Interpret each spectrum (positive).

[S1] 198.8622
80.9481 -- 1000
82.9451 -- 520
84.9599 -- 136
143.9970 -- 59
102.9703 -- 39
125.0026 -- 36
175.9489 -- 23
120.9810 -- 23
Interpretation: Reads as inorganic or metal-containing ion. Estimated probability 0.80. Retention time: 45 s.

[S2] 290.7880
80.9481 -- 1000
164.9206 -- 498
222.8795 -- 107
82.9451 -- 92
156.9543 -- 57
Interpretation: Reads as inorganic or metal-containing ion. Estimated probability 0.80. Retention time: 46 s.

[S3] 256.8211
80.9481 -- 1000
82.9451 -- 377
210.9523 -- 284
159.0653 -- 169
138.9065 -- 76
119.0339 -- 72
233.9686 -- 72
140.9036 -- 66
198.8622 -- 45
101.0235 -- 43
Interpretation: Reads as inorganic or metal-containing ion. Estimated probability 0.80. Retention time: 46 s.

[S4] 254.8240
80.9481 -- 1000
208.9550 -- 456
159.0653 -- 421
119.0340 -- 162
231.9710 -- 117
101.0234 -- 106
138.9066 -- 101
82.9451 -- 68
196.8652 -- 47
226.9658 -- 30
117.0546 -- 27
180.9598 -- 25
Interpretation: Reads as inorganic or metal-containing ion. Estimated probability 0.80. Retention time: 46 s.

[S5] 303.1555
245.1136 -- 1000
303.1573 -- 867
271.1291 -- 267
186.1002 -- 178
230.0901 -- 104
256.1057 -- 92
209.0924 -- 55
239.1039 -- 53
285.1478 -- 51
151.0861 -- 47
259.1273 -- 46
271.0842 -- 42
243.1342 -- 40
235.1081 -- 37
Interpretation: Losses from the precursor: CH4O to 271.1291. Tentative formulas, best first: C13H23N2O6+ (68% of fragment height). If right, neutral C13H22N2O6, [M+H]+. If C13H23N2O6+: peaks explained: 271.1291 C12H19N2O5+, 245.1136 C10H17N2O5+, 209.0924 C10H13N2O3+, 151.0861 C8H11N2O+. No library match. Retention time: 61 s.

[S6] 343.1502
343.1515 -- 1000 <C15H23N2O7+ precursor>
297.1082 -- 116 <C13H17N2O6+ (loss of C2H6O)>
297.1451 -- 110 <C14H21N2O5+ (loss of CH2O2)>
325.1028 -- 97
310.1166 -- 71 <C14H18N2O6+•>
283.1294 -- 65 <C13H19N2O5+ (loss of C2H4O2)>
282.1228 -- 59
328.1277 -- 57 <C14H20N2O7+•>
255.0977 -- 55 <C11H15N2O5+ (loss of C4H8O2)>
279.0953 -- 44
326.0887 -- 44
325.1418 -- 37
253.1188 -- 36 <C12H17N2O4+ (loss of C3H6O3)>
307.0887 -- 35
Interpretation: Ion C15H23N2O7+, likely [M+H]+ of C15H22N2O7; structure open. Estimated probability 0.87. Retention time: 88 s.

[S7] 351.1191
351.1187 -- 1000 <C16H19N2O7+ precursor>
333.1080 -- 561 <C16H17N2O6+ (loss of H2O)>
333.1448 -- 223
305.1117 -- 212
287.0995 -- 174 <C12H17NO7+•>
315.0959 -- 154
289.1176 -- 118 <C15H17N2O4+ (loss of CH2O3)>
334.0937 -- 106
307.1285 -- 106 <C15H19N2O5+ (loss of CO2)>
111.0444 -- 103 <C6H7O2+>
291.0961 -- 89
287.1328 -- 82
315.1332 -- 82
259.1009 -- 77
Interpretation: Ion formula probably C16H19N2O7+. This ion alone may not settle the call. Estimated probability 0.67. Retention time: 105 s.

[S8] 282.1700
282.1700 -- 1000 <C15H24NO4+ precursor>
236.1281 -- 73 <C13H18NO3+ (loss of C2H6O)>
264.0873 -- 70
246.1329 -- 48
88.0758 -- 37 <C4H10NO+ (loss of C11H14O3)>
224.0917 -- 33 <C11H14NO4+ (loss of C4H10)>
264.1233 -- 33
178.0862 -- 32 <C10H12NO2+ (loss of C5H12O2)>
194.1172 -- 26 <C11H16NO2+ (loss of C4H8O2)>
265.1194 -- 25
151.0755 -- 25 <C9H11O2+ (loss of C6H13NO2)>
236.0907 -- 25
222.1491 -- 24 <C13H20NO2+ (loss of C2H4O2)>
87.0441 -- 21 <C4H7O2+ (loss of C11H17NO2)>
Interpretation: Ion C15H24NO4+, likely [M+H]+ of C15H23NO4; structure open. Estimated probability 0.87. Retention time: 129 s.

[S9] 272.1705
87.0442 -- 1000 <C4H7O2+ (loss of C6H19NO5)>
219.1230 -- 209 <C10H19O5+ (loss of 2 H2O + NH3)>
131.0704 -- 168 <C6H11O3+ (loss of C4H15NO4)>
237.1336 -- 65 <C10H21O6+ (loss of H2O + NH3)>
254.1013 -- 22
Interpretation: Ion C10H26NO7+, likely [M+NH4]+ of C10H22O7; structure open. Estimated probability 0.83. Retention time: 135 s.

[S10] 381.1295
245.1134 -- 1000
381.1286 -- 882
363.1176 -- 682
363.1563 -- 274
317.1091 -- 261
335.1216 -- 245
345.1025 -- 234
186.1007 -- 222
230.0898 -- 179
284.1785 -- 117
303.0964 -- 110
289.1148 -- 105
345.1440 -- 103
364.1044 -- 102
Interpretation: No confident formula. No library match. Retention time: 139 s.

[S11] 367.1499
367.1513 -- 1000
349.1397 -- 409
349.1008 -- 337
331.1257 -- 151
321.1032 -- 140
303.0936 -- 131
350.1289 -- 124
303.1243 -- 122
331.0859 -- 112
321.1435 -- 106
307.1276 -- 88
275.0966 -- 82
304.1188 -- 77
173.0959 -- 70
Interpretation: Losses from the precursor: H2O to 349.1397, CH2O2 to 321.1435. No confident formula. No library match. Retention time: 139 s.

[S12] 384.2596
146.1178 -- 1000 <C7H16NO2+>
86.0966 -- 683 <C5H12N+>
239.1493 -- 274 <C10H23O6+ (loss of C7H15NO2)>
89.0599 -- 192 <C4H9O2+>
133.0862 -- 176 <C6H13O3+>
366.1176 -- 80
348.1104 -- 48
320.1148 -- 38
367.1014 -- 29
302.1040 -- 27
151.0970 -- 26
349.0926 -- 24
366.1566 -- 22
177.1131 -- 22
Interpretation: Ion formula probably C17H38NO8+. Estimated probability 0.68. Retention time: 145 s.

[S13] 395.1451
395.1456 -- 1000 <C18H23N2O8+ precursor>
377.1335 -- 637 <C18H21N2O7+ (loss of H2O)>
377.1730 -- 329
359.1207 -- 322
317.1501 -- 273 <C17H21N2O4+ (loss of CH2O4)>
331.1238 -- 259
377.0944 -- 239
349.1389 -- 198 <C17H21N2O6+ (loss of CH2O2)>
378.1209 -- 164
313.1113 -- 152
335.1247 -- 152 <C16H19N2O6+ (loss of C2H4O2)>
349.0959 -- 140
331.0830 -- 135
303.0897 -- 128
Interpretation: Ion formula probably C18H23N2O8+. Estimated probability 0.64. Retention time: 146 s.

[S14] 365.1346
365.1354 -- 1000 <C17H21N2O7+ precursor>
347.1232 -- 506 <C17H19N2O6+ (loss of H2O)>
319.1271 -- 194
267.1788 -- 188
347.1606 -- 148
301.1148 -- 142
329.1105 -- 141
303.1346 -- 89 <C16H19N2O4+ (loss of CH2O3)>
348.1108 -- 80
255.1018 -- 77 <C16H15O3+ (loss of CH6N2O4)>
227.1061 -- 76 <C15H15O2+ (loss of C2H6N2O5)>
305.1125 -- 73 <C15H17N2O5+ (loss of C2H4O2)>
213.0913 -- 67 <C14H13O2+ (loss of C3H8N2O5)>
259.1012 -- 65
Interpretation: Ion formula probably C17H21N2O7+. Estimated probability 0.82. Retention time: 146 s.

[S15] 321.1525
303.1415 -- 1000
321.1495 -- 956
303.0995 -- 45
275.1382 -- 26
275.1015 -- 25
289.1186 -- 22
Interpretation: Losses from the precursor: H2O to 303.1415. Tentative formulas, best first: C18H25O3S+ (44% of fragment height). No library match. Retention time: 154 s.

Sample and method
Source given for the study: environmental samples
Acquired on: Q Exactive
Preparation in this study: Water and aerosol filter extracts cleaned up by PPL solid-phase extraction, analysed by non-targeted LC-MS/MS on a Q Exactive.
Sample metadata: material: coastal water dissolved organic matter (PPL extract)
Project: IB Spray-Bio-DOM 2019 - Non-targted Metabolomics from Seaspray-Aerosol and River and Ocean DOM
